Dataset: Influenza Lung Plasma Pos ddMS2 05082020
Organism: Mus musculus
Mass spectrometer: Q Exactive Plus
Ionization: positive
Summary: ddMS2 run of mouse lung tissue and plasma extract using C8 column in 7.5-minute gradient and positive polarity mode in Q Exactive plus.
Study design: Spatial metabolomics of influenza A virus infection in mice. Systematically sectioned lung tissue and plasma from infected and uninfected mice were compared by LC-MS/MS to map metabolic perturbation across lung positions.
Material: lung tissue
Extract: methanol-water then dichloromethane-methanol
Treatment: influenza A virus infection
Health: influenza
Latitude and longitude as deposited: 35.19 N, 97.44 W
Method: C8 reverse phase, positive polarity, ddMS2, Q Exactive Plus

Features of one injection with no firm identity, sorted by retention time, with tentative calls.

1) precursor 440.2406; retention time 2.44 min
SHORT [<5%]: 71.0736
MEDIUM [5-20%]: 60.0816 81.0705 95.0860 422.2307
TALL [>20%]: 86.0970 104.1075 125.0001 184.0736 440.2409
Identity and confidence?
A weak lead: PC 11:0, C19H38NO8P, [M+H]+.
Peak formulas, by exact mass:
  60.0816 C3H10N+
  81.0705 C6H9+
  86.0970 C5H12N+
  95.0860 C7H11+
  104.1075 C5H14NO+
  125.0001 C2H6O4P+
  184.0736 C5H15NO4P+
  422.2307 C19H37NO7P+ (loss of H2O)
  440.2409 C19H39NO8P+ (precursor)

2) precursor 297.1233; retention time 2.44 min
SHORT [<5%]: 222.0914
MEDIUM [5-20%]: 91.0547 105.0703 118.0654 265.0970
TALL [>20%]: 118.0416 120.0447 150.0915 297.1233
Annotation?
Ion C17H17N2O3+, likely [M+H]+ of C17H16N2O3; structure open.
Peak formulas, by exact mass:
  91.0547 C7H7+
  105.0703 C8H9+
  118.0416 C8H6O+•
  118.0654 C8H8N+
  120.0447 C7H6NO+
  150.0915 C9H12NO+
  222.0914 C15H12NO+ (loss of C2H5NO2)
  265.0970 C16H13N2O2+ (loss of CH4O)
  297.1233 C17H17N2O3+ (precursor)

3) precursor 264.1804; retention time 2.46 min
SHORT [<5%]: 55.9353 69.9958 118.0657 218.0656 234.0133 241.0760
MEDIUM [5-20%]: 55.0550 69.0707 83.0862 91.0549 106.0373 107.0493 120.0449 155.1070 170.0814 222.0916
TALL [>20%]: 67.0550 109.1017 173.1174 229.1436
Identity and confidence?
A weak lead: MG 9:1;O, C12H22O5, [M+NH4]+.
Peak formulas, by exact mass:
  55.0550 C4H7+
  67.0550 C5H7+
  69.0707 C5H9+
  83.0862 C6H11+
  91.0549 C7H7+
  107.0493 C7H7O+
  109.1017 C8H13+
  155.1070 C9H15O2+
  173.1174 C9H17O3+ (loss of C3H9NO2)
  229.1436 C12H21O4+ (loss of H2O + NH3)

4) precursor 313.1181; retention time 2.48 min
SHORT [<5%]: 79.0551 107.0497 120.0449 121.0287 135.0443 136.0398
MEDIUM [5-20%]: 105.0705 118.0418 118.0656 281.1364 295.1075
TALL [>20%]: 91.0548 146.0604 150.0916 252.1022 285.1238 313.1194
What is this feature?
Ion formula probably C17H17N2O4+.
Peak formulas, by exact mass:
  79.0551 C6H7+
  91.0548 C7H7+
  105.0705 C8H9+
  107.0497 C7H7O+
  118.0418 C8H6O+•
  118.0656 C8H8N+
  121.0287 C7H5O2+
  135.0443 C8H7O2+
  136.0398 C7H6NO2+
  146.0604 C9H8NO+
  150.0916 C9H12NO+
  252.1022 C16H14NO2+ (loss of CH3NO2)
  285.1238 C16H17N2O3+ (loss of CO)
  295.1075 C17H15N2O3+ (loss of H2O)
  313.1194 C17H17N2O4+ (precursor)

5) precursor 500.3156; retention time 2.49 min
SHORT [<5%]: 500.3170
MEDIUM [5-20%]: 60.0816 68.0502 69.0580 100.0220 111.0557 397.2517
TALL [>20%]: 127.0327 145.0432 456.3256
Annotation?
Small ions: 111.0557 C5H7N2O+, 68.0502 C4H6N+, 60.0816 C3H10N+.

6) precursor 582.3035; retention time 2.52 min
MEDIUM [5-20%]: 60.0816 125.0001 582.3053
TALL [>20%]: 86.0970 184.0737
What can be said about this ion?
Small ions: 86.0970 C5H12N+, 60.0816 C3H10N+. Candidate ion formulas, none certain: C26H49NO11P+, score 0.24.

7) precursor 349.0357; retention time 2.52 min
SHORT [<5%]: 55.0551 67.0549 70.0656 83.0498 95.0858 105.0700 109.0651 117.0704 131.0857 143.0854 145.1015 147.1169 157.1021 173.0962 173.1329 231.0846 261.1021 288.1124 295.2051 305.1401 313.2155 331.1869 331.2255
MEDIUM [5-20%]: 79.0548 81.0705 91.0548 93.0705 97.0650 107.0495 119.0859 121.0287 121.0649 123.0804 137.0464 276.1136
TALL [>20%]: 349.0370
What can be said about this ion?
Small ions: 147.1169 C11H15+, 145.1015 C11H13+, 143.0854 C11H11+, 137.0464 C5H5N4O+, 131.0857 C10H11+, 119.0859 C9H11+, 117.0704 C9H9+, 107.0495 C7H7O+, 105.0700 C8H9+, 95.0858 C7H11+, 93.0705 C7H9+, 91.0548 C7H7+, 83.0498 C5H7O+, 81.0705 C6H9+, 79.0548 C6H7+, 70.0656 C4H8N+, 67.0549 C5H7+, 55.0551 C4H7+. Possible markers: 91.0548 (benzyl or tropylium), 70.0656 (proline immonium).

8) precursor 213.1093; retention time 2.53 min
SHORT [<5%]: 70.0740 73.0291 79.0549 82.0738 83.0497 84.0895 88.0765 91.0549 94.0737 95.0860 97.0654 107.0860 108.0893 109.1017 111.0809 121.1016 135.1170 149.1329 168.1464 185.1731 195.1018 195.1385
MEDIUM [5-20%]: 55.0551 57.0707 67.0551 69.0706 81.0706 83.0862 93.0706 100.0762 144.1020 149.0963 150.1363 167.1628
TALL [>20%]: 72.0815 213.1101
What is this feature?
Ion formula probably C9H18NaO4+.

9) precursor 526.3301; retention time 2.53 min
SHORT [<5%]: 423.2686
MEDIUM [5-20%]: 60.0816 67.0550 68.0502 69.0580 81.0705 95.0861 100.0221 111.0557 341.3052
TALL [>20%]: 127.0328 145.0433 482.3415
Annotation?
Small ions: 111.0557 C5H7N2O+, 95.0861 C7H11+, 81.0705 C6H9+, 68.0502 C4H6N+, 67.0550 C5H7+, 60.0816 C3H10N+.

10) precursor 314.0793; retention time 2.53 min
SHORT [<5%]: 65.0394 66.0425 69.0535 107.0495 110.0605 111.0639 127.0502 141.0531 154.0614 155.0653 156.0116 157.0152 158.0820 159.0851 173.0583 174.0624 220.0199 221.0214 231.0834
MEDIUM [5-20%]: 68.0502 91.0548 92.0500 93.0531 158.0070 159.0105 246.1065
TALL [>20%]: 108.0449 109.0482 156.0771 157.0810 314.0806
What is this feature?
Small ions: 156.0771 C6H10N3O2+, 154.0614 C6H8N3O2+, 127.0502 C5H7N2O2+, 110.0605 C6H8NO+, 108.0449 C6H6NO+, 92.0500 C6H6N+, 91.0548 C7H7+, 68.0502 C4H6N+, 65.0394 C5H5+. Possible markers: 91.0548 (benzyl or tropylium).

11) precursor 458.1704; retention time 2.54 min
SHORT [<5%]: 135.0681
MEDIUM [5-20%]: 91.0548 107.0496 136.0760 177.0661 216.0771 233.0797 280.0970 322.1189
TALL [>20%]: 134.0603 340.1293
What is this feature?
Ion formula probably C26H24N3O5+.
Peak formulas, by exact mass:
  91.0548 C7H7+
  107.0496 C7H7O+
  134.0603 C8H8NO+
  136.0760 C8H10NO+
  177.0661 C9H9N2O2+
  216.0771 C11H10N3O2+
  233.0797 C11H11N3O3+•
  280.0970 C17H14NO3+
  322.1189 C18H16N3O3+
  340.1293 C18H18N3O4+

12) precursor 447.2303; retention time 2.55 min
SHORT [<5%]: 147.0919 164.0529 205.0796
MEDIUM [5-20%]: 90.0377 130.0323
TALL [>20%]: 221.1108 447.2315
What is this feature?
Candidate ion formulas, none certain: C24H35N2O4S+, score 0.82. The first would be C24H34N2O4S as [M+H]+. Under C24H35N2O4S+: assigned ions: 221.1108 C12H17N2S+, 205.0796 C11H13N2S+, 164.0529 C9H10NS+, 147.0919 C9H11N2+, 130.0323 C5H8NOS+, 90.0377 C3H8NS+.

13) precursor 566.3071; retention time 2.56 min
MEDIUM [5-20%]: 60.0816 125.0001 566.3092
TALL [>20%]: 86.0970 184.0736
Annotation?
Ion formula probably C24H50NNaO10P+. Another ion of the same compound would help confirm this.
Peak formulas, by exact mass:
  60.0816 C3H10N+
  86.0970 C5H12N+
  566.3092 C24H50NNaO10P+ (precursor)

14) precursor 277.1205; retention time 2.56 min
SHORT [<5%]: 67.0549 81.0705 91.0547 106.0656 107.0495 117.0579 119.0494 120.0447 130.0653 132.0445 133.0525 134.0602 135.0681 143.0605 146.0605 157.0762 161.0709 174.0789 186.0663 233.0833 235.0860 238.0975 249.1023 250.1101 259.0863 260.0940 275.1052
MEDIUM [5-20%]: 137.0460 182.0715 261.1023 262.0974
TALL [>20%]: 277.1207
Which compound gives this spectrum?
Ion formula probably C15H13N6+.
Peak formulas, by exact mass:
  67.0549 C5H7+
  91.0547 C7H7+
  106.0656 C7H8N+
  130.0653 C9H8N+
  134.0602 C6H6N4+•
  143.0605 C9H7N2+
  157.0762 C10H9N2+
  174.0789 C8H8N5+
  182.0715 C11H8N3+ (loss of C4H5N3)
  233.0833 C14H9N4+ (loss of CH4N2)
  249.1023 C14H11N5+•
  250.1101 C14H12N5+ (loss of HCN)
  259.0863 C15H9N5+•
  260.0940 C15H10N5+ (loss of NH3)
  261.1023 C15H11N5+•
  262.0974 C14H10N6+•
  277.1207 C15H13N6+ (precursor)

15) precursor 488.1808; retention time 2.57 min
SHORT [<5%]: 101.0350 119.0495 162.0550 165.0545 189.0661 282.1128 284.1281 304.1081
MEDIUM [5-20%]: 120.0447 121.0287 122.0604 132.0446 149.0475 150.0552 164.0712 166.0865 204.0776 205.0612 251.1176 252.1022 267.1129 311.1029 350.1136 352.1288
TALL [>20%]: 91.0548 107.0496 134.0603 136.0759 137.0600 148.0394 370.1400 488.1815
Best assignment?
Ion C27H26N3O6+, likely [M+H]+ of C27H25N3O6; structure open. A better scan would help confirm this.
Peak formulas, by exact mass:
  91.0548 C7H7+
  101.0350 C3H5N2O2+
  107.0496 C7H7O+
  119.0495 C8H7O+
  120.0447 C7H6NO+
  121.0287 C7H5O2+
  122.0604 C7H8NO+
  132.0446 C8H6NO+
  134.0603 C8H8NO+
  136.0759 C8H10NO+
  137.0600 C8H9O2+
  148.0394 C8H6NO2+
  150.0552 C8H8NO2+
  162.0550 C9H8NO2+
  164.0712 C9H10NO2+
  165.0545 C9H9O3+
  166.0865 C9H12NO2+
  189.0661 C10H9N2O2+
  204.0776 C10H10N3O2+
  205.0612 C10H9N2O3+
  252.1022 C16H14NO2+
  267.1129 C16H15N2O2+
  282.1128 C17H16NO3+
  284.1281 C17H18NO3+
  304.1081 C18H14N3O2+
  311.1029 C17H15N2O4+
  350.1136 C19H16N3O4+
  370.1400 C19H20N3O5+
  488.1815 C27H26N3O6+ (precursor)

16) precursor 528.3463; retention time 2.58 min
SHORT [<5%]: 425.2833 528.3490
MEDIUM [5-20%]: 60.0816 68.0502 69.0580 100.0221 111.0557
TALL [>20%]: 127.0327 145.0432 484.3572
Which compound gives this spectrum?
Small ions: 111.0557 C5H7N2O+, 68.0502 C4H6N+, 60.0816 C3H10N+.
